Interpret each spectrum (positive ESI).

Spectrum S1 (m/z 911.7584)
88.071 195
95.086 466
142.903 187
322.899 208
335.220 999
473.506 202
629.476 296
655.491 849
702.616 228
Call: Best ion formula, uncertain: C57H100NO7+. The selected precursor is its M+1 isotope peak. Elutes at 22.0 min.

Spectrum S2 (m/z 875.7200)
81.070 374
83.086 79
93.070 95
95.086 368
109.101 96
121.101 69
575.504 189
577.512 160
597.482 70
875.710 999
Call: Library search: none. Formula: undetermined. Small ions: 109.101 C8H13+, 95.086 C7H11+, 81.070 C6H9+. Elutes at 21.9 min.

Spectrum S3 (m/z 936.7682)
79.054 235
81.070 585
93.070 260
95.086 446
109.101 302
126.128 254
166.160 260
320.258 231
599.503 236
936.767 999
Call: Best ion formula, uncertain: C57H103NNaO7+. Another ion of the same compound would help confirm this. Elutes at 21.8 min.

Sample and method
Sample origin: Serratia plymuthica
Instrument: Q-Exactive
Preparation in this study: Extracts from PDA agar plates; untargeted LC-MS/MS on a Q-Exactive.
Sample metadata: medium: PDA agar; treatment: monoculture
Dataset: Fusarium - Serratia Interaction
Keywords: Fusarium, Serratia, Microbial Interaction, Non-targted Metabolomics
